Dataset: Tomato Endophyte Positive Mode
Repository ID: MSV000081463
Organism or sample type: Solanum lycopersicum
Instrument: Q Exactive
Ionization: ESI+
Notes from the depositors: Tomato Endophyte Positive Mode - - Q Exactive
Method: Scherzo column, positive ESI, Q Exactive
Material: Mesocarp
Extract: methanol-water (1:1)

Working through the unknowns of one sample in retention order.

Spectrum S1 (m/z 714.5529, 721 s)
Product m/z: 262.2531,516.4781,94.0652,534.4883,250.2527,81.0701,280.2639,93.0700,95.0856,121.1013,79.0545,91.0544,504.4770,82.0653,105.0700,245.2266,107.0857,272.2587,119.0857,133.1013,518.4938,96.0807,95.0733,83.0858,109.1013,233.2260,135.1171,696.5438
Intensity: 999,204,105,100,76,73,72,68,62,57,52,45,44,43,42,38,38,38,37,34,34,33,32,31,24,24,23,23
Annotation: Tentatively the lipid HexCer 34:2;O3 (C40H75NO9, [M+H]+). Estimated probability 0.62.
Assigned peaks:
m/z 79.0545 C6H7+
m/z 81.0701 C6H9+
m/z 82.0653 C5H8N+
m/z 91.0544 C7H7+
m/z 93.0700 C7H9+
m/z 94.0652 C6H8N+
m/z 95.0856 C7H11+
m/z 105.0700 C8H9+
m/z 121.1013 C9H13+
m/z 250.2527 C17H32N+
m/z 262.2531 C18H32N+
m/z 280.2639 C18H34NO+
m/z 504.4770 C33H62NO2+
m/z 516.4781 C34H62NO2+
m/z 534.4883 C34H64NO3+

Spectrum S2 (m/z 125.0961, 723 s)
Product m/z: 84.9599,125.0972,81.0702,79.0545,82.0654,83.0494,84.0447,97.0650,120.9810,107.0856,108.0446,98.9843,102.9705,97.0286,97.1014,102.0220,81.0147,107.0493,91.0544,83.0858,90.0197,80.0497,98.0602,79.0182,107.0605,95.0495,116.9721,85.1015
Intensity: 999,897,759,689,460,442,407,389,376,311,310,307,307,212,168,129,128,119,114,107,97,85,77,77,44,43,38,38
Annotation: Likely formula C8H12O ([M+H]+, ion C8H13O+).

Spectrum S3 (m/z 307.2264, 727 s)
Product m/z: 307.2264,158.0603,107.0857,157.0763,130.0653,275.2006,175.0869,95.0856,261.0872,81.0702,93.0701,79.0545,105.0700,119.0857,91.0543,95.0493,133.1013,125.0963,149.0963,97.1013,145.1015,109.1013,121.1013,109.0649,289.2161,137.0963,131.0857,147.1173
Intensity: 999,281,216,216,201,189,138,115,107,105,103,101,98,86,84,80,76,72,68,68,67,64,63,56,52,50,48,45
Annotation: Ion formula C19H31O3+; adduct and structure open. Estimated probability 0.96.
Assigned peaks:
m/z 79.0545 C6H7+
m/z 81.0702 C6H9+
m/z 91.0543 C7H7+
m/z 93.0701 C7H9+
m/z 95.0493 C6H7O+
m/z 95.0856 C7H11+
m/z 97.1013 C7H13+
m/z 105.0700 C8H9+
m/z 107.0857 C8H11+
m/z 109.0649 C7H9O+
m/z 109.1013 C8H13+
m/z 119.0857 C9H11+
m/z 121.1013 C9H13+
m/z 125.0963 C8H13O+
m/z 131.0857 C10H11+
m/z 133.1013 C10H13+
m/z 137.0963 C9H13O+
m/z 145.1015 C11H13+
m/z 147.1173 C11H15+
m/z 149.0963 C10H13O+
m/z 275.2006 C18H27O2+ (loss of CH4O)
m/z 289.2161 C19H29O2+ (loss of H2O)
m/z 307.2264 precursor

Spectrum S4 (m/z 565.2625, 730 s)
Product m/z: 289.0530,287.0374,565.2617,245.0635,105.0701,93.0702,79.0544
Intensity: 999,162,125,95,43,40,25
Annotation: Formula candidates: C27H42NaO11+ (100% of fragment height). If right, neutral C27H42O11, [M+Na]+. Under C27H42NaO11+: fragments: 289.0530 C9H14NaO9+, 287.0374 C9H12NaO9+, 245.0635 C8H14NaO7+, 105.0701 C8H9+.

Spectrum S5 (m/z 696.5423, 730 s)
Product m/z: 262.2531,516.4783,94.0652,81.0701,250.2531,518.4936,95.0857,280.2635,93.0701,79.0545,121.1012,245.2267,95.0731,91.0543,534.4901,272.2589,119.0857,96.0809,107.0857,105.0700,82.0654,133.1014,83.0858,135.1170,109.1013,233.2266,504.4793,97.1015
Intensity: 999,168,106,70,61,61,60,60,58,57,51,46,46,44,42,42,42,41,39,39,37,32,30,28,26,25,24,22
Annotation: Tentatively the lipid HexCer 34:3;O2 (C40H73NO8, [M+H]+). Estimated probability 0.56.
Assigned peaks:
m/z 79.0545 C6H7+
m/z 81.0701 C6H9+
m/z 91.0543 C7H7+
m/z 93.0701 C7H9+
m/z 94.0652 C6H8N+
m/z 95.0857 C7H11+
m/z 96.0809 C6H10N+
m/z 119.0857 C9H11+
m/z 121.1012 C9H13+
m/z 245.2267 C18H29+
m/z 250.2531 C17H32N+
m/z 262.2531 C18H32N+
m/z 272.2589 C16H34NO2+
m/z 280.2635 C18H34NO+
m/z 516.4783 C34H62NO2+
m/z 518.4936 C34H64NO2+
m/z 534.4901 C34H64NO3+

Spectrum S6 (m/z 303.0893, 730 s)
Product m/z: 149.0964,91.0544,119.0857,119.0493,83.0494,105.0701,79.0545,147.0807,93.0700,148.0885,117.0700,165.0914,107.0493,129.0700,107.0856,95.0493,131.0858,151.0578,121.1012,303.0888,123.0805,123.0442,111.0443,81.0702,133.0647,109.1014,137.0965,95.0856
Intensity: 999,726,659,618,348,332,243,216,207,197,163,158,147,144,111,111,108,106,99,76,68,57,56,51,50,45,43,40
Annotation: Formula candidates: C13H19O6S+ (100% of fragment height); C16H16ClN2O2+ (97% of fragment height). If right, neutral C13H18O6S, [M+H]+. Under C13H19O6S+: fragment formulas: 165.0914 C10H13O2+, 151.0578 C9H11S+, 149.0964 C10H13O+, 147.0807 C10H11O+, 137.0965 C9H13O+, 133.0647 C9H9O+, 131.0858 C10H11+, 129.0700 C10H9+, 123.0805 C8H11O+, 123.0442 C7H7O2+, 121.1012 C9H13+, 119.0857 C9H11+, 119.0493 C8H7O+, 117.0700 C9H9+, 111.0443 C6H7O2+, 109.1014 C8H13+, 107.0856 C8H11+, 107.0493 C7H7O+, 105.0701 C8H9+, 95.0493 C6H7O+, 93.0700 C7H9+, 91.0544 C7H7+, 83.0494 C5H7O+, 81.0702 C6H9+, 79.0545 C6H7+.

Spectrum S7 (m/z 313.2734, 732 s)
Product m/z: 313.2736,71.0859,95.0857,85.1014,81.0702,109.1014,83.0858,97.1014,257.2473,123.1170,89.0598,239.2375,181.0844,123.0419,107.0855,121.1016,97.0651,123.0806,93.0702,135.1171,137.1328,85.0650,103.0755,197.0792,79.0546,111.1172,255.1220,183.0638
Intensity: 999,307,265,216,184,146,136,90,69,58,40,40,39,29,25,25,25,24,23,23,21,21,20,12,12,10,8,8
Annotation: Probably MG 16:0, C19H38O4, as [M+H-H2O]+. Estimated probability 0.78.
Assigned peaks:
m/z 71.0859 C5H11+
m/z 81.0702 C6H9+
m/z 83.0858 C6H11+
m/z 85.0650 C5H9O+
m/z 85.1014 C6H13+
m/z 93.0702 C7H9+
m/z 95.0857 C7H11+
m/z 97.0651 C6H9O+
m/z 97.1014 C7H13+
m/z 103.0755 C5H11O2+
m/z 107.0855 C8H11+
m/z 109.1014 C8H13+
m/z 121.1016 C9H13+
m/z 123.0806 C8H11O+
m/z 123.1170 C9H15+
m/z 135.1171 C10H15+
m/z 137.1328 C10H17+
m/z 239.2375 C16H31O+ (loss of C3H6O2)
m/z 257.2473 C16H33O2+ (loss of C3H4O)
m/z 313.2736 precursor

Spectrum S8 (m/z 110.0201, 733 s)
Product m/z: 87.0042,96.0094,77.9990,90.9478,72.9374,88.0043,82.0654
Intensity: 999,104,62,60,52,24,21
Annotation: Likely magnesium adduct ion: MgC2H4N3O+. Estimated probability 0.92.

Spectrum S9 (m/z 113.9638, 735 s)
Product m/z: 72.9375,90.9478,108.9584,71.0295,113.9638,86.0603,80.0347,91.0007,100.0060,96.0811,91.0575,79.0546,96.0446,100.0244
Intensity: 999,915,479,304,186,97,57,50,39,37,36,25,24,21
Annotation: Likely iron adduct ion: FeC2H4NO+. Estimated probability 0.97.

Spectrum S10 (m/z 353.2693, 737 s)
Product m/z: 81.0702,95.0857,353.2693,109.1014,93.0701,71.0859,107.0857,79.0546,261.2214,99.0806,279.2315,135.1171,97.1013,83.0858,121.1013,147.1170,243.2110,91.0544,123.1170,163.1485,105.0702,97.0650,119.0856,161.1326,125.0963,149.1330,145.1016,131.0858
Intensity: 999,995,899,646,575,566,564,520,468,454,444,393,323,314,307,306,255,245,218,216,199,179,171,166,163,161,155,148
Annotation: Tentatively the lipid MG 18:2;O (C21H38O5, [M+H-H2O]+). Estimated probability 0.53.
Assigned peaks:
m/z 71.0859 C5H11+
m/z 79.0546 C6H7+
m/z 81.0702 C6H9+
m/z 83.0858 C6H11+
m/z 91.0544 C7H7+
m/z 93.0701 C7H9+
m/z 95.0857 C7H11+
m/z 97.0650 C6H9O+
m/z 97.1013 C7H13+
m/z 99.0806 C6H11O+
m/z 105.0702 C8H9+
m/z 107.0857 C8H11+
m/z 109.1014 C8H13+
m/z 119.0856 C9H11+
m/z 121.1013 C9H13+
m/z 123.1170 C9H15+
m/z 125.0963 C8H13O+
m/z 131.0858 C10H11+
m/z 135.1171 C10H15+
m/z 145.1016 C11H13+
m/z 147.1170 C11H15+
m/z 149.1330 C11H17+
m/z 161.1326 C12H17+
m/z 163.1485 C12H19+
m/z 243.2110 C18H27+
m/z 261.2214 C18H29O+ (loss of C3H8O3)
m/z 279.2315 C18H31O2+ (loss of C3H6O2)
m/z 353.2693 precursor

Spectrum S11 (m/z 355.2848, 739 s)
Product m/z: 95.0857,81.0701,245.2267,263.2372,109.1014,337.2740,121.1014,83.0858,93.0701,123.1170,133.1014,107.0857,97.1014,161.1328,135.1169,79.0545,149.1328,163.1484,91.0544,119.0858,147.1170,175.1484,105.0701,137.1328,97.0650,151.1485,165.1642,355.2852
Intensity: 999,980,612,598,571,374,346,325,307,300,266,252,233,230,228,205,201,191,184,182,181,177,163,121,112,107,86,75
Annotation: Likely formula C21H38O4 ([M+H]+, ion C21H39O4+). Estimated probability 0.96.
Assigned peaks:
m/z 79.0545 C6H7+
m/z 81.0701 C6H9+
m/z 83.0858 C6H11+
m/z 91.0544 C7H7+
m/z 93.0701 C7H9+
m/z 95.0857 C7H11+
m/z 97.0650 C6H9O+
m/z 97.1014 C7H13+
m/z 105.0701 C8H9+
m/z 107.0857 C8H11+
m/z 109.1014 C8H13+
m/z 119.0858 C9H11+
m/z 121.1014 C9H13+
m/z 123.1170 C9H15+
m/z 133.1014 C10H13+
m/z 135.1169 C10H15+
m/z 137.1328 C10H17+
m/z 147.1170 C11H15+
m/z 149.1328 C11H17+
m/z 151.1485 C11H19+
m/z 161.1328 C12H17+
m/z 163.1484 C12H19+
m/z 165.1642 C12H21+
m/z 175.1484 C13H19+
m/z 245.2267 C18H29+
m/z 263.2372 C18H31O+ (loss of C3H8O3)
m/z 337.2740 C21H37O3+ (loss of H2O)
m/z 355.2852 precursor

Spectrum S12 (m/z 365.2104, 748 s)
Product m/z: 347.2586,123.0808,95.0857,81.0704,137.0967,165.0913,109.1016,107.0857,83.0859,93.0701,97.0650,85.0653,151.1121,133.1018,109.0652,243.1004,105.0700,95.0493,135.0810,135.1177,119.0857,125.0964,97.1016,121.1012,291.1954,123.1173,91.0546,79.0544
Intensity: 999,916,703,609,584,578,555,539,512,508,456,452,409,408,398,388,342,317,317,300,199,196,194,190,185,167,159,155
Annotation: Low-mass fragments fit 151.1121 C10H15O+, 137.0967 C9H13O+, 135.1177 C10H15+, 135.0810 C9H11O+, 133.1018 C10H13+, 125.0964 C8H13O+, 123.1173 C9H15+, 123.0808 C8H11O+, 121.1012 C9H13+, 119.0857 C9H11+, 109.1016 C8H13+, 109.0652 C7H9O+, 107.0857 C8H11+, 105.0700 C8H9+, 97.1016 C7H13+, 97.0650 C6H9O+, 95.0857 C7H11+, 95.0493 C6H7O+, 93.0701 C7H9+, 91.0546 C7H7+, 85.0653 C5H9O+, 83.0859 C6H11+, 81.0704 C6H9+, 79.0544 C6H7+. Possible markers: 91.0546 (benzyl or tropylium).

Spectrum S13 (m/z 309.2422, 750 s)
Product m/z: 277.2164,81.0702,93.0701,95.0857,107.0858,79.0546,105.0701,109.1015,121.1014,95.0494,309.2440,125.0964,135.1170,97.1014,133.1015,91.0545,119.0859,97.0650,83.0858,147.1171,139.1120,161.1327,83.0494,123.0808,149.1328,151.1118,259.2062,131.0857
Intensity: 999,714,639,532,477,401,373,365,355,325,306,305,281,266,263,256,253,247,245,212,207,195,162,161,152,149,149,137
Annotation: Probably FA 18:3;O methyl ester, C19H32O3, as [M+H]+. Estimated probability 0.73.
Assigned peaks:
m/z 79.0546 C6H7+
m/z 81.0702 C6H9+
m/z 83.0494 C5H7O+
m/z 83.0858 C6H11+
m/z 91.0545 C7H7+
m/z 93.0701 C7H9+
m/z 95.0494 C6H7O+
m/z 95.0857 C7H11+
m/z 97.0650 C6H9O+
m/z 97.1014 C7H13+
m/z 105.0701 C8H9+
m/z 107.0858 C8H11+
m/z 109.1015 C8H13+
m/z 119.0859 C9H11+
m/z 121.1014 C9H13+
m/z 123.0808 C8H11O+
m/z 125.0964 C8H13O+
m/z 131.0857 C10H11+
m/z 133.1015 C10H13+
m/z 135.1170 C10H15+
m/z 139.1120 C9H15O+
m/z 147.1171 C11H15+
m/z 149.1328 C11H17+
m/z 151.1118 C10H15O+
m/z 161.1327 C12H17+
m/z 259.2062 C18H27O+ (loss of CH6O2)
m/z 277.2164 C18H29O2+ (loss of CH4O)
m/z 309.2440 precursor

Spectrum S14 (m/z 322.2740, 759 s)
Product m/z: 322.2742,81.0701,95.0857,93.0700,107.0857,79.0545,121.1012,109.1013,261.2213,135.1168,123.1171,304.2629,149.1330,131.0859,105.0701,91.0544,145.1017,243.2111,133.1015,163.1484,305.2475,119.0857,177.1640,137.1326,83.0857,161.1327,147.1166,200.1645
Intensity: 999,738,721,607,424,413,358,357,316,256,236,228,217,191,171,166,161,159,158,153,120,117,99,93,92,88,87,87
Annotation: Tentatively the lipid NAE 18:3 (C20H35NO2, [M+H]+). Estimated probability 0.58.
Assigned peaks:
m/z 79.0545 C6H7+
m/z 81.0701 C6H9+
m/z 83.0857 C6H11+
m/z 91.0544 C7H7+
m/z 93.0700 C7H9+
m/z 95.0857 C7H11+
m/z 105.0701 C8H9+
m/z 107.0857 C8H11+
m/z 109.1013 C8H13+
m/z 119.0857 C9H11+
m/z 121.1012 C9H13+
m/z 123.1171 C9H15+
m/z 131.0859 C10H11+
m/z 133.1015 C10H13+
m/z 135.1168 C10H15+
m/z 137.1326 C10H17+
m/z 145.1017 C11H13+
m/z 147.1166 C11H15+
m/z 149.1330 C11H17+
m/z 161.1327 C12H17+
m/z 163.1484 C12H19+
m/z 177.1640 C13H21+
m/z 200.1645 C11H22NO2+
m/z 243.2111 C18H27+ (loss of C2H9NO2)
m/z 261.2213 C18H29O+ (loss of C2H7NO)
m/z 304.2629 C20H34NO+ (loss of H2O)
m/z 305.2475 C20H33O2+ (loss of NH3)
m/z 322.2742 precursor

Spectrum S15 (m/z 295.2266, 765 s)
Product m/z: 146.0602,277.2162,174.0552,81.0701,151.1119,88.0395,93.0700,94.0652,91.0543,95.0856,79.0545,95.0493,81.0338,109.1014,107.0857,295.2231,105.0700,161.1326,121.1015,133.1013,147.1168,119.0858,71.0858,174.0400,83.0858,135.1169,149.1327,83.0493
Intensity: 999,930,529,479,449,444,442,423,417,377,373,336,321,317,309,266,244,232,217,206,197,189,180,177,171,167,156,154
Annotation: Ion formula probably C18H31O3+. Estimated probability 0.70.
Assigned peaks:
m/z 71.0858 C5H11+
m/z 79.0545 C6H7+
m/z 81.0338 C5H5O+
m/z 81.0701 C6H9+
m/z 83.0493 C5H7O+
m/z 83.0858 C6H11+
m/z 91.0543 C7H7+
m/z 93.0700 C7H9+
m/z 95.0493 C6H7O+
m/z 95.0856 C7H11+
m/z 105.0700 C8H9+
m/z 107.0857 C8H11+
m/z 109.1014 C8H13+
m/z 119.0858 C9H11+
m/z 121.1015 C9H13+
m/z 133.1013 C10H13+
m/z 135.1169 C10H15+
m/z 147.1168 C11H15+
m/z 149.1327 C11H17+
m/z 151.1119 C10H15O+
m/z 161.1326 C12H17+
m/z 277.2162 C18H29O2+ (loss of H2O)

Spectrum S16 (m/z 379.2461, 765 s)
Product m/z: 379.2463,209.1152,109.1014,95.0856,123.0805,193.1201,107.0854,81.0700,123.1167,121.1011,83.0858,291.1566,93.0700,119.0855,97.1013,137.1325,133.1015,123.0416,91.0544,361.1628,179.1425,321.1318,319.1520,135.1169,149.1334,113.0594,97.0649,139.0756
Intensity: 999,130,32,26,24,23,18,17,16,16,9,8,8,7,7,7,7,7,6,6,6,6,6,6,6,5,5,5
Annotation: Likely formula C20H36O5 ([M+Na]+, ion C20H36NaO5+). Estimated probability 0.73.
Assigned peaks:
m/z 81.0700 C6H9+
m/z 83.0858 C6H11+
m/z 91.0544 C7H7+
m/z 93.0700 C7H9+
m/z 95.0856 C7H11+
m/z 97.0649 C6H9O+
m/z 97.1013 C7H13+
m/z 107.0854 C8H11+
m/z 109.1014 C8H13+
m/z 113.0594 C6H9O2+
m/z 119.0855 C9H11+
m/z 121.1011 C9H13+
m/z 123.0416 C5H8NaO2+
m/z 123.0805 C8H11O+
m/z 123.1167 C9H15+
m/z 133.1015 C10H13+
m/z 135.1169 C10H15+
m/z 137.1325 C10H17+
m/z 139.0756 C8H11O2+
m/z 149.1334 C11H17+
m/z 179.1425 C12H19O+
m/z 193.1201 C10H18NaO2+
m/z 209.1152 C10H18NaO3+
m/z 291.1566 C15H24NaO4+ (loss of C5H12O)
m/z 379.2463 precursor

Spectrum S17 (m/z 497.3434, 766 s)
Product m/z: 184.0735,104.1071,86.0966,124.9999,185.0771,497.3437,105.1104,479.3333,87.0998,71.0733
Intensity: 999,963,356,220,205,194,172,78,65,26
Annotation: Ion formula C24H51NO7P+; adduct and structure open. Likely class: Glycerophospholipids. What was isolated is the M+1 isotope of that ion. Estimated probability 0.98.

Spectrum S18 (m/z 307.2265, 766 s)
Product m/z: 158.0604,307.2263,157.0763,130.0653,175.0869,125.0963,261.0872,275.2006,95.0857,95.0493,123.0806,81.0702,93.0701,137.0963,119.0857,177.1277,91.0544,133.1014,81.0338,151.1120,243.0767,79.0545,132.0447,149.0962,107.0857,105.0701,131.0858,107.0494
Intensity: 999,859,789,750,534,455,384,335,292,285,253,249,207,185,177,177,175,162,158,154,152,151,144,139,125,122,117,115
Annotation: Ion formula C19H31O3+; adduct and structure open. Estimated probability 0.96.
Assigned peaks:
m/z 79.0545 C6H7+
m/z 81.0338 C5H5O+
m/z 81.0702 C6H9+
m/z 91.0544 C7H7+
m/z 93.0701 C7H9+
m/z 95.0493 C6H7O+
m/z 95.0857 C7H11+
m/z 105.0701 C8H9+
m/z 107.0494 C7H7O+
m/z 107.0857 C8H11+
m/z 119.0857 C9H11+
m/z 123.0806 C8H11O+
m/z 125.0963 C8H13O+
m/z 131.0858 C10H11+
m/z 133.1014 C10H13+
m/z 137.0963 C9H13O+
m/z 149.0962 C10H13O+
m/z 151.1120 C10H15O+
m/z 177.1277 C12H17O+
m/z 275.2006 C18H27O2+ (loss of CH4O)
m/z 307.2263 precursor

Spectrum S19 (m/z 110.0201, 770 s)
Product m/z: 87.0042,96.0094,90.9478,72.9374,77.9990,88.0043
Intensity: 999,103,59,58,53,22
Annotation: Likely magnesium adduct ion: MgC2H4N3O+. Estimated probability 0.92.
